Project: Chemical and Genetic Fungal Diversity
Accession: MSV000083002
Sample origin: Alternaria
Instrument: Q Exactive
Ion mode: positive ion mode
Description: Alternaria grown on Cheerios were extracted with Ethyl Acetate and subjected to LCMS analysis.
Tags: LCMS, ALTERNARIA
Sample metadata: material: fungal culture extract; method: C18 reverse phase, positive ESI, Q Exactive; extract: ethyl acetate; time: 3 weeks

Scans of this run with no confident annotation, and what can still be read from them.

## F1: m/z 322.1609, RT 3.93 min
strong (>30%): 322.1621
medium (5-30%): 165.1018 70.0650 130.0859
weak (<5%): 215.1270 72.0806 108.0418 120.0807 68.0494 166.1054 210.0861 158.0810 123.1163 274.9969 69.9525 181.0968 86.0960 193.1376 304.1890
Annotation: Ion C15H25NNaO5+, likely [M+Na]+ of C15H25NO5; structure open. This scan alone may not settle the call.
Fragment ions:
- 322.1621 C15H25NNaO5+ precursor
- 215.1270 C11H19O4+ (C4H6NNaO lost)
- 130.0859 C6H12NO2+ (C9H13NaO3 lost)
- 108.0418 C4H7NNaO+
- 72.0806 C4H10N+
- 70.0650 C4H8N+

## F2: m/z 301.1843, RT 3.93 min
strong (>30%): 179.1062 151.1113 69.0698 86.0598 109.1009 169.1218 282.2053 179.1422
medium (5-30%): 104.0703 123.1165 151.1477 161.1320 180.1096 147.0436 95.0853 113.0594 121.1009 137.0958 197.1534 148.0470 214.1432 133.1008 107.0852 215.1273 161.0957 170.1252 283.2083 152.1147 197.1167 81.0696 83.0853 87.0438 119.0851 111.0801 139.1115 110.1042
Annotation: Small ions: 169.1218 C10H17O2+, 151.1477 C11H19+, 151.1113 C10H15O+, 139.1115 C9H15O+, 137.0958 C9H13O+, 113.0594 C6H9O2+, 111.0801 C7H11O+, 109.1009 C8H13+, 107.0852 C8H11+, 104.0703 C4H10NO2+, 95.0853 C7H11+, 87.0438 C4H7O2+, 86.0598 C4H8NO+, 83.0853 C6H11+, 81.0696 C6H9+, 69.0698 C5H9+. Formula: undetermined. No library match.

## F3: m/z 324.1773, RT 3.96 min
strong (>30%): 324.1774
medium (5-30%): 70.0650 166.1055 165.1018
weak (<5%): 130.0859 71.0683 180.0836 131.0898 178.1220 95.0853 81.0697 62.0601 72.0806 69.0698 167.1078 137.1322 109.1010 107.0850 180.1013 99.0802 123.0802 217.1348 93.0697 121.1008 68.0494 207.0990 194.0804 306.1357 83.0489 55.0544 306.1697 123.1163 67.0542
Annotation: Ion formula probably C15H27NNaO5+. Another ion of the same compound would help confirm this.

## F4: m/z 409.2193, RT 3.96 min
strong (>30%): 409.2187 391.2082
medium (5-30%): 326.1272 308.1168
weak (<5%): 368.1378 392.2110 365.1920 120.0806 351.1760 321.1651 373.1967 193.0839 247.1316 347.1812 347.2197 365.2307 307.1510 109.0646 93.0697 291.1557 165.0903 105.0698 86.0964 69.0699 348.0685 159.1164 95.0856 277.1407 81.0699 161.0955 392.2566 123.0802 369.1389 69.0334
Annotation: Ion formula probably C20H34NaO7+. This scan alone may not settle the call.
Fragment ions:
- 409.2187 C20H34NaO7+ precursor
- 391.2082 C20H32NaO6+ (H2O lost)
- 365.1920 C18H30NaO6+ (C2H4O lost)
- 351.1760 C17H28NaO6+ (C3H6O lost)
- 347.1812 C18H28NaO5+ (C2H6O2 lost)
- 307.1510 C15H24NaO5+ (C5H10O2 lost)
- 193.0839 C9H14NaO3+

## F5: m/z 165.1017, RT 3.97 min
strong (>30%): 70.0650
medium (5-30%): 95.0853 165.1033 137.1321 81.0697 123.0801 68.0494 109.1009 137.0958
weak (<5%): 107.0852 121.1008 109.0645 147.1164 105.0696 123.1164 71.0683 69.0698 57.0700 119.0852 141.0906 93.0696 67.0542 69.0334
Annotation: Ion C9H13N2O+, likely [M+H]+ of C9H12N2O; structure open.
Structure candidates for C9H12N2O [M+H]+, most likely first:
- pyrrolidin-2-yl(pyrrol-1-yl)methanone, O=C(C1CCCN1)n1cccc1: 0.10
- not listed: 0.90
Fragment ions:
- 165.1033 C9H13N2O+ precursor
- 123.0801 C8H11O+ (CH2N2 lost)
- 109.1009 C8H13+ (CN2O lost)
- 107.0852 C8H11+ (CH2N2O lost)
- 95.0853 C7H11+ (C2H2N2O lost)
- 81.0697 C6H9+ (C3H4N2O lost)
- 70.0650 C4H8N+ (C5H5NO lost)
- 68.0494 C4H6N+ (C5H7NO lost)

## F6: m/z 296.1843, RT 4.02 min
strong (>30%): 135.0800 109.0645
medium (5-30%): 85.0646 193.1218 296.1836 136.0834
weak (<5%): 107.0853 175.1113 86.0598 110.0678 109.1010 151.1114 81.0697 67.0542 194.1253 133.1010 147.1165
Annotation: Ion formula probably C16H26NO4+.
Fragment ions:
- 296.1836 C16H26NO4+ precursor
- 193.1218 C12H17O2+ (C4H9NO2 lost)
- 135.0800 C9H11O+ (C7H15NO3 lost)
- 109.0645 C7H9O+ (C9H17NO3 lost)
- 107.0853 C8H11+ (C8H15NO4 lost)
- 85.0646 C5H9O+

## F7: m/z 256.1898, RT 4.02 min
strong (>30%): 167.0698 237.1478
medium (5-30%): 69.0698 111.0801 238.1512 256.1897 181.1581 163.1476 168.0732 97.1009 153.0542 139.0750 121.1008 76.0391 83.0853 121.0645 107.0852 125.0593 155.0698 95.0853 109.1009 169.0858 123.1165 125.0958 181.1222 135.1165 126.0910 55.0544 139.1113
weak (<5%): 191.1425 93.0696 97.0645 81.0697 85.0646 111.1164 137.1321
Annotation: Composition C14H26NO3+; not identified further.

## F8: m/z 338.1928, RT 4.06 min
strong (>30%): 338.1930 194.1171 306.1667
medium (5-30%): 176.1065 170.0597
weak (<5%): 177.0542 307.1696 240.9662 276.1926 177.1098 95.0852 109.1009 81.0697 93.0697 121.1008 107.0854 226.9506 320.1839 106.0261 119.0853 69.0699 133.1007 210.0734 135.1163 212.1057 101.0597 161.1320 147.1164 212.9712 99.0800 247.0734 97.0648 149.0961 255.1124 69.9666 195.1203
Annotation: Ion formula probably C16H29NNaO5+.
Fragment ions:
- 338.1930 C16H29NNaO5+ precursor
- 306.1667 C15H25NNaO4+ (CH4O lost)
- 276.1926 C15H27NNaO2+ (CH2O3 lost)
- 194.1171 C11H16NO2+ (C5H13NaO3 lost)
- 177.0542 C10H9O3+ (C6H20NNaO2 lost)
- 176.1065 C11H14NO+ (C5H15NaO4 lost)
- 109.1009 C8H13+
- 95.0852 C7H11+

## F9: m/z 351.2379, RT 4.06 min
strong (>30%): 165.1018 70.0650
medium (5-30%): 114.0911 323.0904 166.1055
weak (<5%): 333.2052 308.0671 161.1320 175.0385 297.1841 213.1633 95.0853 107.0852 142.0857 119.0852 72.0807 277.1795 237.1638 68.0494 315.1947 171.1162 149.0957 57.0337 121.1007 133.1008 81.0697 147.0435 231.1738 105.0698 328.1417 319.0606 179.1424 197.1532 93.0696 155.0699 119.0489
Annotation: Small ions: 165.1018 C9H13N2O+, 114.0911 C6H12NO+, 70.0650 C4H8N+. Commonly read as 70.0650 (proline immonium), though other structures fit. Formula candidates: C18H31N4O3+ (score 0.30, explains 77%). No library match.

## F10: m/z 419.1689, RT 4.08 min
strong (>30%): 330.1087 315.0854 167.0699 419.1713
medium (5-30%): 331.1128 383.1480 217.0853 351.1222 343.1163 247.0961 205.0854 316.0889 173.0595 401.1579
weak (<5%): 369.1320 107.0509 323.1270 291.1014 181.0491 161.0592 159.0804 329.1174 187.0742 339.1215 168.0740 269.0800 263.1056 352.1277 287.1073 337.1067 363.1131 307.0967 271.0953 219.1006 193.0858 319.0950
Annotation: Tentatively syringaresinol, COc1cc(C2OCC3C(c4cc(OC)c(O)c(OC)c4)OCC23)cc(OC)c1O (C22H26O8, [M+H]+).
Structure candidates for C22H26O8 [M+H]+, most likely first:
- syringaresinol, COc1cc(C2OCC3C(c4cc(OC)c(O)c(OC)c4)OCC23)cc(OC)c1O: 0.67
- not listed: 0.33
Fragment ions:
- 419.1713 C22H27O8+ precursor
- 401.1579 C22H25O7+ (H2O lost)
- 383.1480 C22H23O6+ (2 H2O lost)
- 369.1320 C21H21O6+ (CH6O2 lost)
- 351.1222 C21H19O5+ (CH8O3 lost)
- 343.1163 C19H19O6+ (C3H8O2 lost)
- 330.1087 C18H18O6+•
- 323.1270 C20H19O4+ (C2H8O4 lost)
- 315.0854 C17H15O6+ (C5H12O2 lost)
- 291.1014 C19H15O3+ (C3H12O5 lost)
- 247.0961 C14H15O4+ (C8H12O4 lost)
- 217.0853 C13H13O3+
- 205.0854 C12H13O3+
- 173.0595 C11H9O2+
- 167.0699 C9H11O3+

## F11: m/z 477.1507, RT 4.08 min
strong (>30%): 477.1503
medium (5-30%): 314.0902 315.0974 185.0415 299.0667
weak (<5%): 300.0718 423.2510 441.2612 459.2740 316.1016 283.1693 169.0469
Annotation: Ion C25H26NaO8+, likely [M+Na]+ of C25H26O8; structure open. Class: Benzene and substituted derivatives.
Structure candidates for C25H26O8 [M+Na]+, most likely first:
- Methyl-terfestatin A, COc1c(OC2OC(CO)C(O)C(O)C2O)c(-c2ccccc2)cc(O)c1-c1ccccc1: 0.24
- COc1cc(-c2ccccc2)c(OC2OC(CO)C(O)C(O)C2O)c(O)c1-c1ccccc1: 0.04
- not listed: 0.72
Fragment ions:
- 477.1503 C25H26NaO8+ precursor
- 315.0974 C19H16NaO3+ (C6H10O5 lost)
- 314.0902 C19H15NaO3+•
- 299.0667 C18H12NaO3+ (C7H14O5 lost)
- 185.0415 C6H10NaO5+

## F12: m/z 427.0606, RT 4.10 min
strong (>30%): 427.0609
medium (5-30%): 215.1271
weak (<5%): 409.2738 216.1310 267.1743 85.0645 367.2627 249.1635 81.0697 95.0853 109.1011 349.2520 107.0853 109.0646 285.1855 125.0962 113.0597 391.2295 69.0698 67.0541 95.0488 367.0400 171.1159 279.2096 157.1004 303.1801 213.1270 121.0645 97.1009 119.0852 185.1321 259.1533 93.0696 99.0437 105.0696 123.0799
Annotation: Small ions: 171.1159 C13H15+, 157.1004 C12H13+, 125.0962 C8H13O+, 113.0597 C6H9O2+, 109.1011 C8H13+, 109.0646 C7H9O+, 107.0853 C8H11+, 95.0853 C7H11+, 95.0488 C6H7O+, 85.0645 C5H9O+, 81.0697 C6H9+, 69.0698 C5H9+, 67.0541 C5H7+. Formula: undetermined. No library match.

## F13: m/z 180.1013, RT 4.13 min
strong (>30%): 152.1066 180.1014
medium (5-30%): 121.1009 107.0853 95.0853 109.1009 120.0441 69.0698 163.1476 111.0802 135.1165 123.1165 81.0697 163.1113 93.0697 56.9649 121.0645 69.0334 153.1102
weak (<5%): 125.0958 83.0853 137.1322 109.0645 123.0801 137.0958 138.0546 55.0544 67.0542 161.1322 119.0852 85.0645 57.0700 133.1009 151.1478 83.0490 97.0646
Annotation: Ion C10H14NO2+, likely [M+H]+ of C10H13NO2; structure open.
Structure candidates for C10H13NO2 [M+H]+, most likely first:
- fusaric acid, CCCCc1ccc(C(=O)O)nc1: 0.47
- not listed: 0.53
Fragment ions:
- 180.1014 C10H14NO2+ precursor
- 152.1066 C9H14NO+ (CO lost)
- 125.0958 C8H13O+ (C2HNO lost)
- 123.0801 C8H11O+ (C2H3NO lost)
- 121.0645 C8H9O+ (C2H5NO lost)
- 120.0441 C7H6NO+ (C3H8O lost)
- 111.0802 C7H11O+ (C3H3NO lost)
- 109.1009 C8H13+ (C2HNO2 lost)
- 109.0645 C7H9O+ (C3H5NO lost)
- 107.0853 C8H11+ (C2H3NO2 lost)
- 95.0853 C7H11+ (C3H3NO2 lost)
- 93.0697 C7H9+ (C3H5NO2 lost)
- 83.0853 C6H11+ (C4H3NO2 lost)
- 81.0697 C6H9+ (C4H5NO2 lost)
- 69.0698 C5H9+ (C5H5NO2 lost)
- 69.0334 C4H5O+ (C6H9NO lost)

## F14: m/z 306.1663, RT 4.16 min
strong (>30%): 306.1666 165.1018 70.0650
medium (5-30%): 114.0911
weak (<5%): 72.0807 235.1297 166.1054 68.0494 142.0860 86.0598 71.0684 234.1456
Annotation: Composition C15H25NNaO4+; not identified further. Another ion of the same compound would help confirm this.

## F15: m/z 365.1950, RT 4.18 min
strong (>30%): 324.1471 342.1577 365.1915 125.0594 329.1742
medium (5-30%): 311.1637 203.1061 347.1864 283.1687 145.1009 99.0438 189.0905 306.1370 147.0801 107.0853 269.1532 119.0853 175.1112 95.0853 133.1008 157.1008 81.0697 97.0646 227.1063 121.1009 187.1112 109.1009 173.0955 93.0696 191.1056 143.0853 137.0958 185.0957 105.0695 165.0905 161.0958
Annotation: Ion C20H29O6+, likely [M+H]+ of C20H28O6; structure open.
Fragment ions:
- 365.1915 C20H29O6+ precursor
- 329.1742 C20H25O4+ (2 H2O lost)
- 311.1637 C20H23O3+ (3 H2O lost)
- 283.1687 C19H23O2+ (CH6O4 lost)
- 269.1532 C18H21O2+ (C2H8O4 lost)
- 203.1061 C13H15O2+ (C7H14O4 lost)
- 191.1056 C12H15O2+ (C8H14O4 lost)
- 189.0905 C12H13O2+ (C8H16O4 lost)
- 187.1112 C13H15O+ (C7H14O5 lost)
- 185.0957 C13H13O+ (C7H16O5 lost)
- 175.1112 C12H15O+ (C8H14O5 lost)
- 173.0955 C12H13O+ (C8H16O5 lost)
- 165.0905 C10H13O2+
- 161.0958 C11H13O+
- 157.1008 C12H13+
- 147.0801 C10H11O+
- 145.1009 C11H13+
- 143.0853 C11H11+
- 137.0958 C9H13O+
- 133.1008 C10H13+
- 125.0594 C7H9O2+
- 119.0853 C9H11+
- 109.1009 C8H13+
- 107.0853 C8H11+
- 105.0695 C8H9+
- 99.0438 C5H7O2+
- 97.0646 C6H9O+
- 95.0853 C7H11+
- 93.0696 C7H9+
- 81.0697 C6H9+

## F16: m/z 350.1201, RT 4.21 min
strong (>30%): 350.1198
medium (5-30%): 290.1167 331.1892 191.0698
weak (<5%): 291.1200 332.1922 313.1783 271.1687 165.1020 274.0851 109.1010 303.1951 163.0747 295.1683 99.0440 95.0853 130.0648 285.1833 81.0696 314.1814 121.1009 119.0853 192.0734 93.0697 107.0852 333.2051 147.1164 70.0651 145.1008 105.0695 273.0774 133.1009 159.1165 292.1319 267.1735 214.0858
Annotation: Small ions: 109.1010 C8H13+. Formula: undetermined. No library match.
